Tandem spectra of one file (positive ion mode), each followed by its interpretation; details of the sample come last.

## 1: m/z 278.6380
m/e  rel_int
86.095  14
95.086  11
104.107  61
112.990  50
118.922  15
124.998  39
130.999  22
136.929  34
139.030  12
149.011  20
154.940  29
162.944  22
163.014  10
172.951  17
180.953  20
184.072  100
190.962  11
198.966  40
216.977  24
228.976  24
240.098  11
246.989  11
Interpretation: No formula scored well. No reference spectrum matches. Eluted at 6.5 min.

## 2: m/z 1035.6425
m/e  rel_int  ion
104.106  8  C5H14NO+
184.072  17  C5H15NO4P+
500.313  4
518.324  100
519.327  27
520.329  5
1035.643  12  precursor
Interpretation: Tentative composition C52H97N2O14P2+. Likely class: Glycerophospholipids. Estimated probability 0.76. Eluted at 6.5 min.

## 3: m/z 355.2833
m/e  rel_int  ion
81.070  35  C6H9+
91.054  14  C7H7+
93.069  24  C7H9+
95.084  100  C7H11+
105.068  18  C8H9+
107.084  28  C8H11+
109.100  72  C8H13+
119.085  26  C9H11+
121.100  36  C9H13+
123.116  39  C9H15+
133.099  39  C10H13+
135.115  29  C10H15+
137.129  24
147.115  28  C11H15+
149.129  24
161.132  25  C12H17+
163.147  30  C12H19+
175.146  28  C13H19+
245.225  63  C18H29+
263.235  83  C18H31O+ (loss of C3H8O3)
264.239  23
337.273  17  C21H37O3+ (loss of H2O)
Interpretation: C21H39O4+; most likely C21H38O4 as [M+H]+. No structure assigned. Estimated probability 0.94. Eluted at 6.7 min.

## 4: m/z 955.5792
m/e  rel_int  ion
216.061  5  C5H15NO6P+
263.236  3
306.278  5  C20H36NO+
337.273  75
338.276  16
339.279  2
417.239  4
460.281  21
461.285  5
478.292  100
479.295  26
480.297  4
Interpretation: Tentative composition C46H89N2O14P2+. Likely class: Glycerophospholipids. Estimated probability 0.82. Eluted at 6.8 min.

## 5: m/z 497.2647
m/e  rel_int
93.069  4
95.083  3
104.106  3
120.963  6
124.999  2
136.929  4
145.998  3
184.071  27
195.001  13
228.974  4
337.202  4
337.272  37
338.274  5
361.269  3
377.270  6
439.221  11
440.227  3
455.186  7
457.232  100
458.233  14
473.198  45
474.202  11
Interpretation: Ion formula C24H43NaO7P+; adduct and structure open. This ion alone may not settle the call. Eluted at 6.8 min.

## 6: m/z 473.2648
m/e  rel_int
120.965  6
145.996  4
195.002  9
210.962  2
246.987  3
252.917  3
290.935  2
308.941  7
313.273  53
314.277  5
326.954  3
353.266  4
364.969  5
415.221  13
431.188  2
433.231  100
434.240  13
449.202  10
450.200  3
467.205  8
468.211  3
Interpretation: Ranked ion formulas (unconfirmed): C24H42O7P+ 0.23. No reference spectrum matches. Eluted at 7.0 min.

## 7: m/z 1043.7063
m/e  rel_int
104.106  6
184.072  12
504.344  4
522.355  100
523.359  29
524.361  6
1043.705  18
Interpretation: Ion formula C52H105N2O14P2+; adduct and structure open. Some main peaks are unassigned, so the spectrum may be mixed. Eluted at 7.2 min.

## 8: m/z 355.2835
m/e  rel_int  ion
81.069  53  C6H9+
93.069  26  C7H9+
95.085  82  C7H11+
105.068  17  C8H9+
107.084  21  C8H11+
109.100  64  C8H13+
119.084  28  C9H11+
121.101  37  C9H13+
123.116  36  C9H15+
133.100  42  C10H13+
135.114  24
137.132  23  C10H17+
147.116  43  C11H15+
149.131  33  C11H17+
151.146  19  C11H19+
161.131  40  C12H17+
163.147  32  C12H19+
175.147  25  C13H19+
245.224  60  C18H29+
263.235  100  C18H31O+ (loss of C3H8O3)
264.240  18
337.275  17
Interpretation: C21H39O4+; most likely C21H38O4 as [M+H]+. No structure assigned. Estimated probability 0.95. Eluted at 7.2 min.

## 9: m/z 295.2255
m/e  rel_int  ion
79.054  16  C6H7+
81.033  54  C5H5O+
81.071  19
83.049  22  C5H7O+
93.068  34  C7H9+
95.048  26  C6H7O+
95.087  21
105.068  33  C8H9+
107.085  31  C8H11+
109.063  23  C7H9O+
109.102  15
119.085  17  C9H11+
125.094  15  C8H13O+
131.082  12
133.098  37
135.115  13  C10H15+
147.115  24  C11H15+
151.110  100  C10H15O+
161.132  15  C12H17+
165.126  66  C11H17O+
249.222  23
277.216  21
Interpretation: A weak lead: FA 18:3;O, C18H30O3, [M+H]+. Estimated probability 0.70. Eluted at 7.3 min.

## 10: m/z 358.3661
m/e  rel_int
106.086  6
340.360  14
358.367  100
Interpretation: Ion formula C22H48NO2+; adduct and structure open. A better scan would help confirm this. Eluted at 7.8 min.

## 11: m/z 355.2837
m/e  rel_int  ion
81.069  53  C6H9+
91.054  19  C7H7+
93.070  25  C7H9+
95.085  100  C7H11+
105.069  17  C8H9+
107.085  28  C8H11+
109.100  77  C8H13+
119.084  30  C9H11+
121.100  39  C9H13+
123.116  40  C9H15+
133.100  52  C10H13+
135.115  30  C10H15+
137.131  31  C10H17+
147.115  37  C11H15+
149.132  30  C11H17+
151.146  19  C11H19+
161.131  46  C12H17+
163.146  30  C12H19+
175.147  32  C13H19+
245.225  68  C18H29+
263.236  100  C18H31O+ (loss of C3H8O3)
337.273  26  C21H37O3+ (loss of H2O)
Interpretation: C21H39O4+; most likely C21H38O4 as [M+H]+. No structure assigned. Estimated probability 0.95. Eluted at 8.1 min.

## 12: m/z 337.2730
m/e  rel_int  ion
67.055  18  C5H7+
69.070  9  C5H9+
79.054  9  C6H7+
81.069  65  C6H9+
91.053  13  C7H7+
93.070  20  C7H9+
95.085  82  C7H11+
96.088  12
105.066  11
107.084  17  C8H11+
109.100  52  C8H13+
119.086  22  C9H11+
121.100  21  C9H13+
123.115  26  C9H15+
133.100  28  C10H13+
135.116  14  C10H15+
137.133  11
147.114  14
149.129  10
161.131  10  C12H17+
263.237  22  C18H31O+ (loss of C3H6O2)
337.272  100  precursor
Interpretation: A weak lead: MG 18:2, C21H38O4, [M+H-H2O]+. Estimated probability 0.57. Eluted at 8.1 min.

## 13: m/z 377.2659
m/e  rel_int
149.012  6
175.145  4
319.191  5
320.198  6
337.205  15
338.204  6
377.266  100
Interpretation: Ion formula C21H38NaO4+; adduct and structure open. This ion alone may not settle the call. Eluted at 8.2 min.

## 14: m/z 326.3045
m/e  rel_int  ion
62.060  6  C2H8NO+
67.056  6
69.070  9  C5H9+
79.053  7  C6H7+
81.070  19  C6H9+
83.085  18  C6H11+
93.068  15  C7H9+
95.084  27  C7H11+
97.064  8  C6H9O+
97.100  17  C7H13+
107.086  16  C8H11+
109.100  14  C8H13+
111.115  7
121.101  31  C9H13+
123.117  6
135.114  23
149.131  12  C11H17+
247.241  9  C18H31+ (loss of C2H9NO2)
308.294  100  C20H38NO+ (loss of H2O)
309.279  73
310.288  8
326.306  20  precursor
Interpretation: A weak lead: NAE 18:1, C20H39NO2, [M+H]+. Estimated probability 0.52. Eluted at 8.2 min.

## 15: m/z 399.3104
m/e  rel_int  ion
71.085  7  C5H11+
81.069  14  C6H9+
85.100  8  C6H13+
95.086  14  C7H11+
97.063  5  C6H9O+
97.100  6  C7H13+
109.100  32  C8H13+
111.116  6  C8H15+
123.113  11
135.113  5
137.132  7  C10H17+
171.099  5  C9H15O3+
187.095  18  C9H15O4+
193.195  5  C14H25+
211.204  39  C14H27O+
212.208  8
229.215  6  C14H29O2+
230.216  4
247.227  4
285.235  9
327.252  100  C19H35O4+ (loss of C4H8O)
328.255  26
Interpretation: Tentative composition C23H43O5+. Eluted at 8.6 min.

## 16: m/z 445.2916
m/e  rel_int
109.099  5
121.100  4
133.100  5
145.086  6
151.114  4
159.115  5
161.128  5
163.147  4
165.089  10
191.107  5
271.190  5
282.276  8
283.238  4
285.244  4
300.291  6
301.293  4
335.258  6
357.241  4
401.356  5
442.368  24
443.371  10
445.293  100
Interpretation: Losses from the precursor: C6H10O5 to 283.238. Low-mass fragments fit 163.147 C12H19+, 133.100 C10H13+, 121.100 C9H13+. No formula scored well. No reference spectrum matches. Eluted at 8.9 min.

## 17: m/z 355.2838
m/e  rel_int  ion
67.056  8
69.071  4
71.049  21  C4H7O+
71.085  6  C5H11+
81.070  19  C6H9+
85.101  29  C6H13+
91.053  4  C7H7+
93.070  5  C7H9+
95.085  75  C7H11+
96.088  6
109.100  27  C8H13+
111.116  7  C8H15+
123.116  13  C9H15+
137.131  7  C10H17+
151.144  6
193.199  4
211.203  30  C14H27O+
212.208  7
355.284  100  precursor
Interpretation: Tentative composition C21H39O4+. Likely class: Glycerolipids. Estimated probability 0.89. Eluted at 9.0 min.

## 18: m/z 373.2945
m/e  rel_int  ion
71.050  4  C4H7O+
85.100  5  C6H13+
89.060  6
95.085  6  C7H11+
96.088  2
109.100  5  C8H13+
123.115  3
137.130  3
145.085  100  C7H13O3+
146.087  5
211.206  13  C14H27O+
229.215  6  C14H29O2+
285.242  63  C17H33O3+ (loss of C4H8O2)
286.245  9
355.284  10  C21H39O4+ (loss of H2O)
Interpretation: Tentative composition C21H41O5+. Eluted at 9.0 min.

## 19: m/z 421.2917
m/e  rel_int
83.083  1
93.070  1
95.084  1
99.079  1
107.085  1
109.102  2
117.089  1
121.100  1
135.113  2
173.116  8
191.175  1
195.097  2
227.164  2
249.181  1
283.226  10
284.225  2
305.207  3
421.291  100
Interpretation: Low-mass fragments fit 121.100 C9H13+, 107.085 C8H11+, 93.070 C7H9+. No formula scored well. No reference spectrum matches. Eluted at 9.0 min.

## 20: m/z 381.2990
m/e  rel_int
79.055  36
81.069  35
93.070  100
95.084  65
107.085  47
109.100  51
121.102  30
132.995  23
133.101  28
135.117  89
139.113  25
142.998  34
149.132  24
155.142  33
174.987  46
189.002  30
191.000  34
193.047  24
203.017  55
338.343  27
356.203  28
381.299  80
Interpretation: Tentative composition C23H41O4+. Eluted at 9.0 min.

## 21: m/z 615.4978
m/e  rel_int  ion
95.085  5  C7H11+
109.099  5
119.083  7
121.100  6  C9H13+
123.114  6
133.104  7
135.115  7  C10H15+
149.131  5  C11H17+
163.146  6  C12H19+
175.148  5  C13H19+
187.148  5  C14H19+
203.181  4
233.226  5  C17H29+
261.219  9  C18H29O+
335.257  6  C21H35O3+
337.275  4
503.374  4
523.451  9
541.455  4  C36H61O3+ (loss of C3H6O2)
597.487  16  C39H65O4+ (loss of H2O)
598.487  9
615.498  100  precursor
Interpretation: Tentative composition C39H67O5+. Eluted at 9.1 min.

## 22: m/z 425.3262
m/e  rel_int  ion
81.070  6  C6H9+
95.085  12  C7H11+
109.100  10  C8H13+
121.099  5  C9H13+
123.115  8  C9H15+
133.100  5  C10H13+
135.117  5  C10H15+
144.079  56
145.084  100  C7H13O3+
146.089  8
147.115  7  C11H15+
149.130  8
161.131  7  C12H17+
163.148  4
175.147  4  C13H19+
189.163  5  C14H21+
245.225  8  C18H29+
263.236  17  C18H31O+
337.273  47  C21H37O3+ (loss of C4H8O2)
338.276  7
407.315  17  C25H43O4+ (loss of H2O)
408.317  4
Interpretation: C25H45O5+; most likely C25H44O5 as [M+H]+. No structure assigned. Estimated probability 0.79. Eluted at 9.2 min.

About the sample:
Source given for the study: food metagenome
Mass spectrometer: maXis
Run details: extract: ethanol-water (19:1); material: Bechamel Lasagna; method: C18 reverse phase UHPLC, maXis Impact HD, ESI positive, LC-MS/MS; food source: complex
Title: GFOP - Food - Italy - Italy plate1
Tags: food, Italy
Repository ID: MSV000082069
